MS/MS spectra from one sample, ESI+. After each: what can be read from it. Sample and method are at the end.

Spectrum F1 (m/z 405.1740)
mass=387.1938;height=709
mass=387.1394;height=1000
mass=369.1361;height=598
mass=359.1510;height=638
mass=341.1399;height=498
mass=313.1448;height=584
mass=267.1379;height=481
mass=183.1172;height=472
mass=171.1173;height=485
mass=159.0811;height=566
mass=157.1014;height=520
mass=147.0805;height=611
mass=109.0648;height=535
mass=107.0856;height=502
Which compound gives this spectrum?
Fragments with one fitting formula: 171.1173 C13H15+, 157.1014 C12H13+, 109.0648 C7H9O+, 107.0856 C8H11+. Observed at 5.0 min.

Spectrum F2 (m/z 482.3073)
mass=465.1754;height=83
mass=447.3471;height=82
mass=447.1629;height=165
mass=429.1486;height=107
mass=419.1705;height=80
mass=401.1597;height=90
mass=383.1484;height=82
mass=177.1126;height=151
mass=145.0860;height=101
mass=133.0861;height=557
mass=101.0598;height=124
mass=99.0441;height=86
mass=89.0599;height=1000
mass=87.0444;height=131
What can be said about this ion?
Fragments with one fitting formula: 145.0860 C7H13O3+, 133.0861 C6H13O3+, 101.0598 C5H9O2+, 89.0599 C4H9O2+, 87.0444 C4H7O2+. Often a marker: 133.0861 (polyethylene glycol unit), 89.0599 (polyethylene glycol unit); isomers are possible. Observed at 5.2 min.

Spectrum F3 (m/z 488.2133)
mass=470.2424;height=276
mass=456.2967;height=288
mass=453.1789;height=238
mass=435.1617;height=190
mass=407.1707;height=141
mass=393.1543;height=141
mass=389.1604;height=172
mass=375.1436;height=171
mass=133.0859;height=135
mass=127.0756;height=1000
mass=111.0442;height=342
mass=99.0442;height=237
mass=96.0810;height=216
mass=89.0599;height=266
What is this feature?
Fragment formulas: 127.0756 C7H11O2+, 111.0442 C6H7O2+, 89.0599 C4H9O2+. Best ion formula, uncertain: C22H34NO11+. Estimated probability 0.78. Observed at 5.2 min.

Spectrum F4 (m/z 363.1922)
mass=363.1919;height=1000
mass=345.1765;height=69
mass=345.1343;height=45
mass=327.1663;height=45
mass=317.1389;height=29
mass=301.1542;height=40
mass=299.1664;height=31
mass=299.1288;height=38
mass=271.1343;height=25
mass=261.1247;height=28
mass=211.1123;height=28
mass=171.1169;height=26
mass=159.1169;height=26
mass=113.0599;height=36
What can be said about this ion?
Probably not a sample metabolite as such: calcium adduct ion, CaC13H34NO6Na+. Estimated probability 0.71. Observed at 5.3 min.

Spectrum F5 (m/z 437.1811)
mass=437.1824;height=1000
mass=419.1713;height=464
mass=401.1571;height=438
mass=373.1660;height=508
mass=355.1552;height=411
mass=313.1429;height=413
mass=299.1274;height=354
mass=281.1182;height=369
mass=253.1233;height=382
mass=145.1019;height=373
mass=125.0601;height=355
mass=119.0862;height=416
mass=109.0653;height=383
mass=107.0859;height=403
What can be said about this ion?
Precursor loses H2O to 419.1713, CH2O2 + H2O to 373.1660. Fragment formulas: 419.1713 C22H27O8+, 373.1660 C21H25O6+, 313.1429 C19H21O4+, 119.0862 C9H11+. C22H29O9+; most likely C22H28O9 as [M+H]+. No structure assigned. Estimated probability 0.83. Observed at 5.5 min.
Chance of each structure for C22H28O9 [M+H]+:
15% holocanthone, CC(=O)OC1C(=O)OC2CC3C(C)=CC(=O)C(O)C3(C)C3C4(O)OCC23C1C(C)C4O
85% something else

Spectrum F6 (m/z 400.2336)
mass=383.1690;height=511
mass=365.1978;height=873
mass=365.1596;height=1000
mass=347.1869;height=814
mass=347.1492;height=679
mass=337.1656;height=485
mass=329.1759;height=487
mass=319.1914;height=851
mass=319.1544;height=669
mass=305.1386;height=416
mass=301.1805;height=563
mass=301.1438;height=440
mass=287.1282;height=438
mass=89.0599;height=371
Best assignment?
Fragments: 347.1869 C20H27O5+, 319.1914 C19H27O4+. C20H34NO7+; most likely C20H30O7 as [M+NH4]+. No structure assigned. Estimated probability 0.91. Observed at 6.0 min.

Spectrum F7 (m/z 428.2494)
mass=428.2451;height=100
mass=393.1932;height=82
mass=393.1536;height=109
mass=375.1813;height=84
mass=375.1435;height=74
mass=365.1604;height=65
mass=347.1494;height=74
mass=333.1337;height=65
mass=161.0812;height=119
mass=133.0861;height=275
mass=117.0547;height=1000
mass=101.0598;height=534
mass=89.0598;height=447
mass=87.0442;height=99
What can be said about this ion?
Fragments with one fitting formula: 161.0812 C7H13O4+, 133.0861 C6H13O3+, 117.0547 C5H9O3+, 101.0598 C5H9O2+, 89.0598 C4H9O2+. Often a marker: 133.0861 (polyethylene glycol unit), 89.0598 (polyethylene glycol unit); isomers are possible. Ranked ion formulas (unconfirmed): C18H38NO10+, score 0.48. Observed at 6.0 min.

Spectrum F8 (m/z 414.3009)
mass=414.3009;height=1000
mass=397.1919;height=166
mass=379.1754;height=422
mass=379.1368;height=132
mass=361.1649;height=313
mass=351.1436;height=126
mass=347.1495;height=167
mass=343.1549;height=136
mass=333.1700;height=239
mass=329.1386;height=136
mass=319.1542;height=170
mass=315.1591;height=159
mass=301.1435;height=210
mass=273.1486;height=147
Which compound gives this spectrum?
No annotation. Observed at 6.2 min.

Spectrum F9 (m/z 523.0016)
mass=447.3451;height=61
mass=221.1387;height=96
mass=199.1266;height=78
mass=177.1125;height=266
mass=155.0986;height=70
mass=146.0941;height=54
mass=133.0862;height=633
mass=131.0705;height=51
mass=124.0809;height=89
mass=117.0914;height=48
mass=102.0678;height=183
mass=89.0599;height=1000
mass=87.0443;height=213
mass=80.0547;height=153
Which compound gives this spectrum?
Fragments with one fitting formula: 133.0862 C6H13O3+, 131.0705 C6H11O3+, 89.0599 C4H9O2+, 87.0443 C4H7O2+. Often a marker: 133.0862 (polyethylene glycol unit), 89.0599 (polyethylene glycol unit); isomers are possible. Observed at 6.3 min.

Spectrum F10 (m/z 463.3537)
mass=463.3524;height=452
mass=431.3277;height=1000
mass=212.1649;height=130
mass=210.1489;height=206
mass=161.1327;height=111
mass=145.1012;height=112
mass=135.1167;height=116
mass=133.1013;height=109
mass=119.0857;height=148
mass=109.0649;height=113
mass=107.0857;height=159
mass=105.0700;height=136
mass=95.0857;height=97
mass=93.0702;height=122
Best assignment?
Precursor loses CH4O to 431.3277. Main product ions: 431.3277 C26H43N2O3+, 212.1649 C12H22NO2+, 210.1489 C12H20NO2+, 119.0857 C9H11+, 107.0857 C8H11+, 105.0700 C8H9+. C27H47N2O4+; most likely C27H46N2O4 as [M+H]+. No structure assigned. Estimated probability 0.86. Observed at 6.6 min.

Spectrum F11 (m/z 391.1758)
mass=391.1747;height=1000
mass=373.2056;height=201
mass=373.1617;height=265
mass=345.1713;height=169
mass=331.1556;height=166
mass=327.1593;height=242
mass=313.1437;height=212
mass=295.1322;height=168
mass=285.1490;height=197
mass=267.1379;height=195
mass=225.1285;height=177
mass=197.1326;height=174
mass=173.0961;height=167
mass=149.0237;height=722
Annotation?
Precursor loses CH2O2 to 345.1713, C2H4O2 to 331.1556, CH2O2 + H2O to 327.1593. C21H27O7+; most likely C21H26O7 as [M+H]+. No structure assigned. This scan alone may not settle the call. Estimated probability 0.71. Observed at 6.7 min.

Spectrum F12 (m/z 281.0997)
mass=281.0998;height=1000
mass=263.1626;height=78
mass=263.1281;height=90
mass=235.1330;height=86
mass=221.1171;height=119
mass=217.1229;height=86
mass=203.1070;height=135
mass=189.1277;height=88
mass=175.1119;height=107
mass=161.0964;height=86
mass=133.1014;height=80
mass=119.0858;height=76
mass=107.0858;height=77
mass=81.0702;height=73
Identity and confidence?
Composition C12H18NaO6+; not identified further. This ion alone may not settle the call. Observed at 6.9 min.

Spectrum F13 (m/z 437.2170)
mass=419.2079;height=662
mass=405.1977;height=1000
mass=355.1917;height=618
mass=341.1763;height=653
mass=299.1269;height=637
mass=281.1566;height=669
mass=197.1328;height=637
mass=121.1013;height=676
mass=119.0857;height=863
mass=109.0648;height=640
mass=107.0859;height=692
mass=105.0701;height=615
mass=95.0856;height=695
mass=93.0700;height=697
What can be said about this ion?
Assigned ions: 119.0857 C9H11+, 93.0700 C7H9+. Best ion formula, uncertain: C23H33O8+. Estimated probability 0.57. Observed at 7.3 min.

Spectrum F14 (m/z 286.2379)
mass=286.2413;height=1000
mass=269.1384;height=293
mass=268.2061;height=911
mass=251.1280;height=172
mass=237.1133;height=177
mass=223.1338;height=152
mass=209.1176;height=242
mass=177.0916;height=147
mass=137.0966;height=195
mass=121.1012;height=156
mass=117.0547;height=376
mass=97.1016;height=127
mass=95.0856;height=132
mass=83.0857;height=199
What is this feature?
Fragments with one fitting formula: 117.0547 C5H9O3+, 97.1016 C7H13+, 95.0856 C7H11+, 83.0857 C6H11+. Observed at 7.3 min.

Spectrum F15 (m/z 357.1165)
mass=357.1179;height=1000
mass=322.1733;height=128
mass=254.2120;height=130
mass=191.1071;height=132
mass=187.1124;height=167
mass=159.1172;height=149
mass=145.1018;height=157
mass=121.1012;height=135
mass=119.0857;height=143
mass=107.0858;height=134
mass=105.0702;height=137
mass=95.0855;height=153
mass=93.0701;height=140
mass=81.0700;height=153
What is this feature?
[M+Na]+ of C14H22O9; a weak lead is CCCCOC(=O)COC(=O)CC(O)(CC(=O)OC)C(=O)OC or something close to it. Class: Carboxylic acids and derivatives. This ion alone may not settle the call. Estimated probability 0.52. Observed at 7.6 min.

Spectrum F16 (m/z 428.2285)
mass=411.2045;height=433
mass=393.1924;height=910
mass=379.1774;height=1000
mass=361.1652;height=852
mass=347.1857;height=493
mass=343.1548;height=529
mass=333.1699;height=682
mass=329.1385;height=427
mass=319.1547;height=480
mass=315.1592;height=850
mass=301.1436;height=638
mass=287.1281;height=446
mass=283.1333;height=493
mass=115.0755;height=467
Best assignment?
Precursor loses H2O + NH3 to 393.1924. Fragments: 393.1924 C21H29O7+, 361.1652 C20H25O6+, 333.1699 C19H25O5+, 315.1592 C19H23O4+. C21H34NO8+; most likely C21H30O8 as [M+NH4]+. No structure assigned. Estimated probability 0.95. Observed at 7.7 min.

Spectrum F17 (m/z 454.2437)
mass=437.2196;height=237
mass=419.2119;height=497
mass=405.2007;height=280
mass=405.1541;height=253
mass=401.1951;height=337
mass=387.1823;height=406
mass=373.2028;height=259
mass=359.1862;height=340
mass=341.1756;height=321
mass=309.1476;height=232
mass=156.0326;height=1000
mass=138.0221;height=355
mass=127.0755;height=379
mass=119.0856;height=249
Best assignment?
Main product ions: 401.1951 C23H29O6+, 359.1862 C21H27O5+, 341.1756 C21H25O4+, 127.0755 C7H11O2+, 119.0856 C9H11+. C23H36NO8+; most likely C23H32O8 as [M+NH4]+. No structure assigned. Class: Prenol lipids. Estimated probability 0.93. Observed at 7.7 min.

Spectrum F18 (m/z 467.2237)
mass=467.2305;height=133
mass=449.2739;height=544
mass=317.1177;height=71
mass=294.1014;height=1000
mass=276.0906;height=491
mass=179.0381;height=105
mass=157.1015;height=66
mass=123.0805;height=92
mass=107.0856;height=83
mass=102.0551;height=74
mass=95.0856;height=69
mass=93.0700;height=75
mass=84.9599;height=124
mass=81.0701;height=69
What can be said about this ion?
Fragments with one fitting formula: 123.0805 C8H11O+, 107.0856 C8H11+, 102.0551 C4H8NO2+, 95.0856 C7H11+, 93.0700 C7H9+. Observed at 7.8 min.

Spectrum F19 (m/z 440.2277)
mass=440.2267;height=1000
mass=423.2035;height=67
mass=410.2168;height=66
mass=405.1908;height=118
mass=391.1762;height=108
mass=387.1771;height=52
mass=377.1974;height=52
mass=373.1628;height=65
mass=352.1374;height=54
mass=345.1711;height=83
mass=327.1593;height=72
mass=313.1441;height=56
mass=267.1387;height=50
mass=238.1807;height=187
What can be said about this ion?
Probably not a sample metabolite as such: calcium adduct ion, CaC17H37N4O5Na+. Estimated probability 0.53. Observed at 7.9 min.

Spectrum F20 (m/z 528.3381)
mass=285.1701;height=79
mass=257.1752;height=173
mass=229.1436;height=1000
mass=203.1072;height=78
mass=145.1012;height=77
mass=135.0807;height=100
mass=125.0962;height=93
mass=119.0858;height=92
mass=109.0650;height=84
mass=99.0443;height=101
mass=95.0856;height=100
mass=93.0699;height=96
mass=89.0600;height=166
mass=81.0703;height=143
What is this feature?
Peaks explained: 257.1752 C14H25O4+, 229.1436 C12H21O4+, 89.0600 C4H9O2+, 81.0703 C6H9+. Best ion formula, uncertain: C24H50NO11+. Estimated probability 0.66. Observed at 7.9 min.

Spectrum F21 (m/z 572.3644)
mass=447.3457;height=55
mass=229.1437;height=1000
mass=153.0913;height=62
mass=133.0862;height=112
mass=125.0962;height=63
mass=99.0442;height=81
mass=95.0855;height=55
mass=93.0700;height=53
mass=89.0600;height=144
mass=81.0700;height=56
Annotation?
Ranked ion formulas (unconfirmed): C26H54NO12+, score 0.86. If right, neutral C26H50O12, [M+NH4]+. Assuming C26H54NO12+: fragments: 229.1437 C12H21O4+, 89.0600 C4H9O2+. Observed at 8.0 min.

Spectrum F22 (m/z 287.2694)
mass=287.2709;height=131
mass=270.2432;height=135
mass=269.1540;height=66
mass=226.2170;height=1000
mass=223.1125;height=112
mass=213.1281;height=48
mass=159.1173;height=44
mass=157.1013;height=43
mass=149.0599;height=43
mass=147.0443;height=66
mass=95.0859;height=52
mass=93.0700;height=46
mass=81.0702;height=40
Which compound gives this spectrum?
Precursor loses NH3 to 270.2432. Best ion formula, uncertain: C16H35N2O2+. The call may need more than this one scan. Estimated probability 0.63. Observed at 8.3 min.
Chance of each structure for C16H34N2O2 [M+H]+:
25% N-[2-(2-hydroxyethylamino)ethyl]dodecanamide, CCCCCCCCCCCC(=O)NCCNCCO
75% something else

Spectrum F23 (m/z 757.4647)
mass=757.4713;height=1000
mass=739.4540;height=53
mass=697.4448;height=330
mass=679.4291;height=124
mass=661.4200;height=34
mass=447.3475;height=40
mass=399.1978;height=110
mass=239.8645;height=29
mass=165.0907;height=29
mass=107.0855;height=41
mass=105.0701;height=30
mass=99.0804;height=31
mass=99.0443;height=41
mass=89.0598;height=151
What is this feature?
Precursor loses H2O to 739.4540, C2H4O2 to 697.4448. Ranked ion formulas (unconfirmed): C42H65N2O10+, score 0.57. If right, neutral C42H64N2O10, [M+H]+. Assuming C42H65N2O10+: peaks explained: 739.4540 C42H63N2O9+, 697.4448 C40H61N2O8+, 447.3475 C28H47O4+, 399.1978 C15H31N2O10+, 107.0855 C8H11+, 99.0443 C5H7O2+. Observed at 9.4 min.

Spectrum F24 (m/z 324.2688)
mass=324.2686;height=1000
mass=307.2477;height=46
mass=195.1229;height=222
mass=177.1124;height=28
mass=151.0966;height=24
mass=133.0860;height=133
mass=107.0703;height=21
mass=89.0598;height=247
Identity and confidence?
Fragments with one fitting formula: 107.0703 C4H11O3+, 89.0598 C4H9O2+. Often a marker: 89.0598 (polyethylene glycol unit); isomers are possible. Observed at 9.5 min.

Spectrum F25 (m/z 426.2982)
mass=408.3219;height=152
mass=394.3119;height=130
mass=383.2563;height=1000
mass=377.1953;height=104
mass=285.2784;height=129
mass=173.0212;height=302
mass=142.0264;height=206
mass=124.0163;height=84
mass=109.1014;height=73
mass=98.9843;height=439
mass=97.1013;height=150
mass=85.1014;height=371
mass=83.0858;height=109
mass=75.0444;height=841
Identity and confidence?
Precursor loses C2H8NO4P to 285.2784. Peaks explained: 383.2563 C18H40O6P+, 173.0212 C3H10O6P+, 142.0264 C2H9NO4P+, 98.9843 H4O4P+, 85.1014 C6H13+, 75.0444 C3H7O2+. A weak lead: LPE O-15:0, C20H44NO6P, [M+H]+. Estimated probability 0.63. Observed at 9.9 min.

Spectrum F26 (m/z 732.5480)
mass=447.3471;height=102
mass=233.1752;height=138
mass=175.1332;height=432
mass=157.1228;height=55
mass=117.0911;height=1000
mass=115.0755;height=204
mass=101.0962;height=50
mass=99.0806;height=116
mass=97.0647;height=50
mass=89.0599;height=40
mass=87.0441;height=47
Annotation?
[M+NH4]+ of C36H74O13; best candidate, uncertain: PPG (12), CC(O)COC(C)COC(C)COC(C)COC(C)COC(C)COC(C)COC(C)COC(C)COC(C)COC(C)COC(C)CO. Class: Organooxygen compounds. Estimated probability 0.68. Observed at 9.9 min.
Chance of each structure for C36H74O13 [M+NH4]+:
68% PPG (12), CC(O)COC(C)COC(C)COC(C)COC(C)COC(C)COC(C)COC(C)COC(C)COC(C)COC(C)COC(C)CO
5% OCCCOCCCOCCCOCCCOCCCOCCCOCCCOCCCOCCCOCCCOCCCOCCCO
27% something else

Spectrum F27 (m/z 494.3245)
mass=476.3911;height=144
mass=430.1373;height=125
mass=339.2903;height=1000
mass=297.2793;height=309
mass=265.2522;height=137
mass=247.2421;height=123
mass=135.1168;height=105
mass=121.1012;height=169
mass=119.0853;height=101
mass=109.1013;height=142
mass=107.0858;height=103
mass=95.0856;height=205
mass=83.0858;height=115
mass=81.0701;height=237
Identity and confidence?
Fragment formulas: 339.2903 C21H39O3+, 297.2793 C19H37O2+, 95.0856 C7H11+, 81.0701 C6H9+. Best ion formula, uncertain: C24H49NO7P+. Estimated probability 0.84. Observed at 10.4 min.

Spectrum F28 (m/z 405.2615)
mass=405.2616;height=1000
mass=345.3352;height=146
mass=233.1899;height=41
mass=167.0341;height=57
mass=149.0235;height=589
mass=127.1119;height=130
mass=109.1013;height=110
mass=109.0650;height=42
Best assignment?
Likely Triton X-45(n=4), CC(C)(C)CC(C)(C)c1ccc(OCCOCCOCCOCCO)cc1 (C22H38O5, [M+Na]+). Class: Benzene and substituted derivatives. This ion alone may not settle the call. Estimated probability 0.75. Observed at 10.4 min.

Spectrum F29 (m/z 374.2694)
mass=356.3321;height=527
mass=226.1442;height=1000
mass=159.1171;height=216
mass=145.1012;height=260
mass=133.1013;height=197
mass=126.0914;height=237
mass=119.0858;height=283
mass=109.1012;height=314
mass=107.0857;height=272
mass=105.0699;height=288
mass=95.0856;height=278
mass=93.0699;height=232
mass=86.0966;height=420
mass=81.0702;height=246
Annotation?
Main product ions: 226.1442 C12H20NO3+, 86.0966 C5H12N+. C23H36NO3+; most likely C23H35NO3 as [M+H]+. No structure assigned. Estimated probability 0.85. Observed at 10.5 min.

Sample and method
Organism listed for the study: Coral reef
Setting: coral reef, Mo'orea (mesocosm incubation)
Material: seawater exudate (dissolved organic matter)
Title: IIN - Coral Reef Metabolites Moorea
Keywords: GNPS, iin, coral reef, Moorea
Accession: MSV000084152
